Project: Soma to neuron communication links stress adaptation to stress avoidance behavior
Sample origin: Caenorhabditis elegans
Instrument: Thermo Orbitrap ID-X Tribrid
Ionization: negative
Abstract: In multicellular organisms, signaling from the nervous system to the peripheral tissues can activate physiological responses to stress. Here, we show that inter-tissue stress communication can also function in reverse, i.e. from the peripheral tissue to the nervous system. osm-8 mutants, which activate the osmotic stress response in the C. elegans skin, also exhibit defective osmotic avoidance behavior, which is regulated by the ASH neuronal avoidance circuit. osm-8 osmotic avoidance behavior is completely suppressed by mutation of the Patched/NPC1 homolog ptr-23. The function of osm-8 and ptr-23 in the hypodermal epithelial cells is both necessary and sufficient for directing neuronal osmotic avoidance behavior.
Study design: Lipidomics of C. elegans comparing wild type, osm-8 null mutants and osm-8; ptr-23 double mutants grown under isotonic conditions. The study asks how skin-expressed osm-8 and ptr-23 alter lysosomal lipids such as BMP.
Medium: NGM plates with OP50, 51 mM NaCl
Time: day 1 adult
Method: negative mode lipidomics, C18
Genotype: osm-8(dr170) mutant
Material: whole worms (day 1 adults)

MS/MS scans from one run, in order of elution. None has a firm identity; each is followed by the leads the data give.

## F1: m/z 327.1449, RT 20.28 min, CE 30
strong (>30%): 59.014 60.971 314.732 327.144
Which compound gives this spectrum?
Best ion formula, uncertain: C16H23O7-. A better scan would help confirm this. The spectrum may be mixed.

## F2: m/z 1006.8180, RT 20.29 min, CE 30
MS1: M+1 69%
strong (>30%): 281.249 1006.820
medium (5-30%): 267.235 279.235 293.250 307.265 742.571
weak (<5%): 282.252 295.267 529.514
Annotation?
Fragments: 307.265 C20H35O2-, 281.249 C18H33O2-. Best ion formula, uncertain: C60H113NO8P-.

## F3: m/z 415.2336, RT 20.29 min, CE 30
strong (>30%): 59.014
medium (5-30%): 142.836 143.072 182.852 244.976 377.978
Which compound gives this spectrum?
The ion is C21H35O8-. A better scan would help confirm this. The spectrum may be mixed.

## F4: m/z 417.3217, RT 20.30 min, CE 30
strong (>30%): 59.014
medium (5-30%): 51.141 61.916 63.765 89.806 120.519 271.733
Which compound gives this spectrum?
The ion is C23H45O6-. The spectrum may be mixed.

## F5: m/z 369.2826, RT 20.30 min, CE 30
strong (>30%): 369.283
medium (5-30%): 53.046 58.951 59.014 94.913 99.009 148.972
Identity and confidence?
Best ion formula, uncertain: C22H41O2S-. May be an in-source fragment. The spectrum may be mixed.

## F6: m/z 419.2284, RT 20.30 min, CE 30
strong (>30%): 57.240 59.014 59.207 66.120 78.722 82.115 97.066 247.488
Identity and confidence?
Fragment formulas: 97.066 C6H9O-, 59.014 C2H3O2-. Best ion formula, uncertain: C20H35O9-. Much of the strong signal is not assigned to this ion. The spectrum may be mixed.

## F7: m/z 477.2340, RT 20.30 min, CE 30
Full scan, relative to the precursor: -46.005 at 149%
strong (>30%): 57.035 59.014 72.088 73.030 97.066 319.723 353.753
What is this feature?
Best ion formula, uncertain: C22H37O11-. A better scan would help confirm this.

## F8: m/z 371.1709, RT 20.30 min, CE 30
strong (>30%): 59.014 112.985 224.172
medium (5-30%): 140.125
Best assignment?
Best ion formula, uncertain: C18H27O8-. A better scan would help confirm this. The spectrum may be mixed.

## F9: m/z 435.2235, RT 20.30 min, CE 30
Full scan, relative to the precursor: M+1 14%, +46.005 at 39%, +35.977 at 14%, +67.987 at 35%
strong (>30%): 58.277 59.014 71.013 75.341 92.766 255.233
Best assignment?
Best ion formula, uncertain: C20H35O10-. Another ion of the same compound would help confirm this.

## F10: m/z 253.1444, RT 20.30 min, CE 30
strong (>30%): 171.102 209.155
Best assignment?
Fragment formulas: 209.155 C13H21O2-, 171.102 C9H15O3-. Ion C14H21O4-, likely [M-H]- of C14H22O4; structure open. The spectrum may be mixed.
Structure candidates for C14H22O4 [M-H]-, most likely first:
  C=C1C(=O)OC(CCCCCCCC)C1C(=O)O 0.14
  none of these 0.86

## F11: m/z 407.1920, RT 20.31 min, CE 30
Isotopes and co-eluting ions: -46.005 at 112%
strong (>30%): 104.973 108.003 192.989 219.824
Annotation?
Best ion formula, uncertain: C18H31O10-. A better scan would help confirm this. Much of the strong signal is not assigned to this ion.

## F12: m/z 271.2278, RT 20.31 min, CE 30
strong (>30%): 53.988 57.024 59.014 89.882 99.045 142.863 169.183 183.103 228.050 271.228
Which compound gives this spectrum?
Best ion formula, uncertain: C16H31O3-. A better scan would help confirm this. The spectrum may be mixed.

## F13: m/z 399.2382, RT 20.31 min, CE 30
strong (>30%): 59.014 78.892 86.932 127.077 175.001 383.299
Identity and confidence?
Fragment formulas: 127.077 C7H11O2-, 59.014 C2H3O2-. Best ion formula, uncertain: C21H35O7-. Much of the strong signal is not assigned to this ion. The spectrum may be mixed.

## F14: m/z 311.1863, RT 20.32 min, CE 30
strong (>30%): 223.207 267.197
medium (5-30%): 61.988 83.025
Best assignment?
The ion is C17H27O5-. A better scan would help confirm this. The spectrum may be mixed.

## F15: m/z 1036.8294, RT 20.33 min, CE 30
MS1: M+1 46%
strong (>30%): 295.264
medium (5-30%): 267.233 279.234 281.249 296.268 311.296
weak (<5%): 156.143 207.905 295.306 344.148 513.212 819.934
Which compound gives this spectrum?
Main product ions: 295.264 C19H35O2-, 279.234 C18H31O2-. [M-H]- of C61H116NO9P; a weak lead is CCCCCC=CCC=CCCCCCCCC(=O)OC(COC(=O)CCCCCCCCCCCCCCCCCCC)COP(=O)(O)OCCNC(=O)CCCCCCCCCCCCCCCCC or something close to it. Likely class: Glycerophospholipids.
Structure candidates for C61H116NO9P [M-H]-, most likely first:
  CCCCCC=CCC=CCCCCCCCC(=O)OC(COC(=O)CCCCCCCCCCCCCCCCCCC)COP(=O)(O)OCCNC(=O)CCCCCCCCCCCCCCCCC 0.25
  CCCCCC=CCC=CCCCCCCCC(=O)OCC(COP(=O)(O)OCCNC(=O)CCCCCCCCCCCCCCCCC)OC(=O)CCCCCCCCCCCCCCCCCCC 0.08
  none of these 0.67

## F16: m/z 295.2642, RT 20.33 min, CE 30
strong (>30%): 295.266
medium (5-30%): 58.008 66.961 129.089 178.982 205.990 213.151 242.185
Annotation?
Best ion formula, uncertain: C19H35O2-. A better scan would help confirm this. The spectrum may be mixed.

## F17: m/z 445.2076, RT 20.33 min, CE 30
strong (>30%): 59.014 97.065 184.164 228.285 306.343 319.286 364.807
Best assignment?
Best ion formula, uncertain: C21H33O10-. Another ion of the same compound would help confirm this. The spectrum may be mixed.

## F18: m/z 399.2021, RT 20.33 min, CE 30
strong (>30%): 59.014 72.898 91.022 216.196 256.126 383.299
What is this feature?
Best ion formula, uncertain: C20H31O8-. A better scan would help confirm this. Much of the strong signal is not assigned to this ion. The spectrum may be mixed.

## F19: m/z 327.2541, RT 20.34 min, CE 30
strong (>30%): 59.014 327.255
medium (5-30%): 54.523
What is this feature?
The ion is C19H35O4-. A better scan would help confirm this. The spectrum may be mixed.

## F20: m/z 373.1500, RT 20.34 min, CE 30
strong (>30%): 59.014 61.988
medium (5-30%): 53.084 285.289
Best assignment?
Best ion formula, uncertain: C17H25O9-. Another ion of the same compound would help confirm this. Much of the strong signal is not assigned to this ion. The spectrum may be mixed.

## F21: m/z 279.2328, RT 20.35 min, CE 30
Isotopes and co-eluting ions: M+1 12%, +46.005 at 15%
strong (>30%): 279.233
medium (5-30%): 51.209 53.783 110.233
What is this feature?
Best ion formula, uncertain: C18H31O2-. A better scan would help confirm this.

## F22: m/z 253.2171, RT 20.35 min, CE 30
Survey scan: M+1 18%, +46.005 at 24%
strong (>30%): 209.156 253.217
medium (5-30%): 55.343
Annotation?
The ion is C16H29O2-. A better scan would help confirm this.

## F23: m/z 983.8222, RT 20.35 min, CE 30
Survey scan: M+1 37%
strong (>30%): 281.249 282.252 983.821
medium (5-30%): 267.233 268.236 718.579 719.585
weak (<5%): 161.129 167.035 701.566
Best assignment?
A weak lead: PC 50:1, C58H114NO8P, [M-H]-. The selected precursor is its M+1 isotope peak.

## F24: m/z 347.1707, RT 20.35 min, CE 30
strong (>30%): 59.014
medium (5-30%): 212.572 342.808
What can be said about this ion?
The ion is C16H27O8-. A better scan would help confirm this. The spectrum may be mixed.

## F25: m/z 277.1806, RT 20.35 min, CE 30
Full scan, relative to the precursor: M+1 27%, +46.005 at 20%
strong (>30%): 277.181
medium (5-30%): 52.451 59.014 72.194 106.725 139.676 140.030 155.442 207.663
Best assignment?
The ion is C17H25O3-. A better scan would help confirm this.
